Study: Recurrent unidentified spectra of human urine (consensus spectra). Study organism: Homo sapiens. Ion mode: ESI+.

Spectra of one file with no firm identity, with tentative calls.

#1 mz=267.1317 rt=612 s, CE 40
56.9648/8 | 85.0285/6 C4H5O2+
91.0543/4 C7H7+ | 93.0699/5 C7H9+
95.0854/5 C7H11+ | 123.0529/15 C4H8N2NaO+
124.0370/18 C4H7NNaO2+ | 130.0652/8 C9H8N+
135.0442/4 C8H7O2+ | 142.0177/6
151.0479/100 C5H8N2NaO2+ | 152.0319/39 C5H7NNaO3+
155.0338/9 C7H7O4+ | 157.1008/4
162.0553/6 C9H8NO2+ | 169.0585/21 C5H10N2NaO3+
177.0549/14 | 197.0281/5
198.0242/19 | 206.9769/5
216.8910/5 | 241.0583/5
244.0034/9 | 267.1322/4 precursor
Interpretation: [M+Na]+ of C11H20N2O4; probably hexanoylglutamine, CCCCCC(=O)NC(CCC(N)=O)C(=O)O or a near isomer. Class: Carboxylic acids and derivatives. Estimated probability 0.85.
Candidates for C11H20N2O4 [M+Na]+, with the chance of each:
- hexanoylglutamine, CCCCCC(=O)NC(CCC(N)=O)C(=O)O: 0.16
- isocaproylglutamine, CC(C)CCC(=O)NC(CCC(N)=O)C(=O)O: 0.04
- other: 0.80

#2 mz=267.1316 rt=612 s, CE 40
55.0179/4 C3H3O+ | 55.0542/4 C4H7+
56.9648/8 | 81.0338/4 C5H5O+
81.0698/4 C6H9+ | 84.0809/4 C5H10N+
84.9596/8 | 85.0283/8 C4H5O2+
91.0541/4 C7H7+ | 93.0696/6 C7H9+
97.0647/5 C6H9O+ | 107.0492/5 C7H7O+
107.0856/5 C8H11+ | 119.0856/4 C9H11+
121.0647/6 C8H9O+ | 123.0527/12 C4H8N2NaO+
124.0370/21 C4H7NNaO2+ | 127.0392/4 C6H7O3+
130.0652/14 C9H8N+ | 142.0173/9
151.0479/100 C5H8N2NaO2+ | 152.0319/36 C5H7NNaO3+
155.0338/14 C7H7O4+ | 162.0542/5
169.0583/20 C5H10N2NaO3+ | 177.0546/37
179.0338/8 | 188.8960/5
193.0499/6 | 197.0275/10
198.0241/25 | 203.1063/4
216.8907/12 | 229.0333/4
234.9011/4 | 267.1316/6 precursor
Interpretation: [M+Na]+ of C11H20N2O4; probably hexanoylglutamine, CCCCCC(=O)NC(CCC(N)=O)C(=O)O or a near isomer. Class: Carboxylic acids and derivatives. Estimated probability 0.85.
Candidates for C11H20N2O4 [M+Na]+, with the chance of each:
- hexanoylglutamine, CCCCCC(=O)NC(CCC(N)=O)C(=O)O: 0.16
- isocaproylglutamine, CC(C)CCC(=O)NC(CCC(N)=O)C(=O)O: 0.04
- other: 0.80

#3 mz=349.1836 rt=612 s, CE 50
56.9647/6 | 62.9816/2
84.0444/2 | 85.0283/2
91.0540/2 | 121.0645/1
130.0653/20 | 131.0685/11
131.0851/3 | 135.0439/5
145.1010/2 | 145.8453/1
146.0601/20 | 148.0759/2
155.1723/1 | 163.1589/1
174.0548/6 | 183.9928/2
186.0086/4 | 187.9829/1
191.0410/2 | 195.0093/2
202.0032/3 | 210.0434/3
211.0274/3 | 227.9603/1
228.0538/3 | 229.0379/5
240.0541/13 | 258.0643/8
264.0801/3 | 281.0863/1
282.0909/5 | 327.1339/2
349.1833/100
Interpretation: The ion is C14H30NaO8+. Another ion of the same compound would help confirm this.

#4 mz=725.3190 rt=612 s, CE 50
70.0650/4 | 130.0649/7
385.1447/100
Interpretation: Small ions: 130.0649 C9H8N+. Ranked ion formulas (unconfirmed): C40H45N4O9+ (78% of fragment height). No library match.

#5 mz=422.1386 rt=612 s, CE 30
130.0651/6 C9H8N+ | 135.0443/13 C8H7O2+
158.9863/4 C4H3N2O3S+ | 178.2266/6
193.1222/9 C12H17O2+ | 195.0590/4 C9H11N2OS+
224.0708/5 | 241.0648/15
241.0970/15 C14H13N2O2+ | 246.1129/13 C14H16NO3+
255.1129/61 C15H15N2O2+ | 257.1292/5 C15H17N2O2+
273.1235/7 C15H17N2O3+ | 283.1077/48 C16H15N2O3+
290.0600/6 C13H12N3O3S+ | 301.1185/100 C16H17N2O4+
318.0597/8
Interpretation: Likely formula C19H23N3O6S ([M+H]+, ion C19H24N3O6S+). A better scan would help confirm this. Estimated probability 0.78.

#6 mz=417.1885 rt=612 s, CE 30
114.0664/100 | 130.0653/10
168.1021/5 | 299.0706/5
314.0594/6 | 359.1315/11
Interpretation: Small ions: 130.0653 C9H8N+, 114.0664 C4H8N3O+. Ranked ion formulas (unconfirmed): C19H25N6O5+ (61% of fragment height). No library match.

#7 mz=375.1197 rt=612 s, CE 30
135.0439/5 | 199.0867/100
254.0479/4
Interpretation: Losses from the precursor: C6H8O6 to 199.0867. Ranked ion formulas (unconfirmed): C18H19N2O7+ (58% of fragment height). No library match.

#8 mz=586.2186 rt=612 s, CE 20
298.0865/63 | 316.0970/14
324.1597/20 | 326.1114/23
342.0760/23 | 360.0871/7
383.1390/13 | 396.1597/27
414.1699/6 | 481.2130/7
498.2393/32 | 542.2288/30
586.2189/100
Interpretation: Losses from the precursor: CO2 to 542.2288, C8H13NO5 to 383.1390. Ranked ion formulas (unconfirmed): C32H32N3O8+ (100% of fragment height). The first would be C32H31N3O8 as [M+H]+. Assuming C32H32N3O8+: fragments: 542.2288 C31H32N3O6+, 498.2393 C30H32N3O4+, 481.2130 C30H29N2O4+, 414.1699 C26H24NO4+, 396.1597 C26H22NO3+, 383.1390 C24H19N2O3+, 360.0871 C21H14NO5+, 342.0760 C21H12NO4+, 324.1597 C20H22NO3+, 316.0970 C20H14NO3+, 298.0865 C20H12NO2+. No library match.

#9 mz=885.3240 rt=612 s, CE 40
70.0654/64 C4H8N+ | 86.0967/24 C5H12N+
112.0872/37 C5H10N3+ | 113.0711/10 C5H9N2O+
115.0868/21 C5H11N2O+ | 122.0272/10 C3H8NO2S+
136.0760/100 C8H10NO+ | 157.1084/5 C6H13N4O+
195.0259/7 | 210.1603/5 C11H20N3O+
225.1713/33 C11H21N4O+ | 233.0946/7
235.1113/20 | 242.1292/4
251.0155/4 | 251.1029/45
261.1241/4 | 271.1768/10
275.0160/5 | 278.1502/5
279.0979/8 | 300.0830/17
303.1455/57 | 320.1722/17
332.0553/6 | 334.0710/8
338.0482/12 | 338.1829/6
340.1983/5 | 366.0434/9
405.2613/6 | 453.0747/13
Interpretation: Ion formula probably C35H53N10O13S2+. Estimated probability 0.53.

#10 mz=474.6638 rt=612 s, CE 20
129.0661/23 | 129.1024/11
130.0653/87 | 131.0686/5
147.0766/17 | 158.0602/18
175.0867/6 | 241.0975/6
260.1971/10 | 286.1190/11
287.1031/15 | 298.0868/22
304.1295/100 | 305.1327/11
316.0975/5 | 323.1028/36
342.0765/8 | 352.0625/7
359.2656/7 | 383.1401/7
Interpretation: Small ions: 147.0766 C5H11N2O3+, 130.0653 C9H8N+, 129.1024 C6H13N2O+, 129.0661 C5H9N2O2+. Commonly read as 130.0653 (indole methylene), though other structures fit. No confident formula. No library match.

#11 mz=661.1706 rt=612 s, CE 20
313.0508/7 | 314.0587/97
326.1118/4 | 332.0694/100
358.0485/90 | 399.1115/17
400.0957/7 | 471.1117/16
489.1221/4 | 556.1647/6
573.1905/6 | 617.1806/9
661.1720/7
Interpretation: Ranked ion formulas (unconfirmed): C24H34N2NaO18+ (100% of fragment height). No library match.

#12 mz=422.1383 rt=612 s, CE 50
130.0651/6 C9H8N+ | 148.0631/5
195.0587/9 C9H11N2OS+ | 199.1228/5 C13H15N2+
210.0914/10 | 212.0944/5
212.1070/5 | 213.1023/9 C13H13N2O+
224.0705/12 | 226.0737/27 C13H10N2O2+•
227.0816/14 C13H11N2O2+ | 227.1179/42 C14H15N2O+
238.0863/5 | 240.0894/20 C14H12N2O2+•
241.0971/18 C14H13N2O2+ | 255.1128/100 C15H15N2O2+
273.1234/9 C15H17N2O3+ | 283.1078/5 C16H15N2O3+
Interpretation: Likely formula C19H23N3O6S ([M+H]+, ion C19H24N3O6S+). Estimated probability 0.84.

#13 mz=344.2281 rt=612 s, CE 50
70.0653/8 | 85.0286/9 C4H5O2+
86.0966/8 | 87.0440/5 C4H7O2+
89.0599/100 C4H9O2+ (piece *CCOCCO) | 116.0706/7
130.0653/7 | 133.0860/6 C6H13O3+ (piece *CCOCCOCCO)
142.0175/7 | 160.0282/10
Interpretation: [M+NH4]+ of C14H30O8, probably heptaethylene glycol, OCCOCCOCCOCCOCCOCCOCCO. Class: Organooxygen compounds. Estimated probability 0.89.
Candidates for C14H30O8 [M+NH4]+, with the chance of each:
- heptaethylene glycol, OCCOCCOCCOCCOCCOCCOCCO: 0.89
- other: 0.11

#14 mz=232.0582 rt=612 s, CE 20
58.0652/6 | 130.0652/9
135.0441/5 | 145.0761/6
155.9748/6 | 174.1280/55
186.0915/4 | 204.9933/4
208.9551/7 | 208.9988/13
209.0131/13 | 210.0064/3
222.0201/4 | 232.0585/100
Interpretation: The ion is C10H11NNaO4+. Another ion of the same compound would help confirm this.

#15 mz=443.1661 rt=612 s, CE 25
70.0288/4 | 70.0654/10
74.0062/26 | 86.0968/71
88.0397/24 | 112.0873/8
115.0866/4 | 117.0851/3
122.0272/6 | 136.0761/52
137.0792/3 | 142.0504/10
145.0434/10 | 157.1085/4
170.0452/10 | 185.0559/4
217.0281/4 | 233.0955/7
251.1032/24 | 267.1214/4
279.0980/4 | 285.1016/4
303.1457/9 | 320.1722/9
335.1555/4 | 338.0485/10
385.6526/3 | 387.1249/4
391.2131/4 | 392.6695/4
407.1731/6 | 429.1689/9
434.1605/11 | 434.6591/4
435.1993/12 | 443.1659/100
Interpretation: Small ions: 170.0452 C7H8NO4+, 157.1085 C6H13N4O+, 142.0504 C6H8NO3+, 136.0761 C8H10NO+, 115.0866 C5H11N2O+, 112.0873 C5H10N3+, 88.0397 C3H6NO2+, 86.0968 C5H12N+, 70.0654 C4H8N+, 70.0288 C3H4NO+. Commonly read as 136.0761 (tyrosine immonium), 86.0968 (leucine or isoleucine immonium), though other structures fit. No confident formula. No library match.
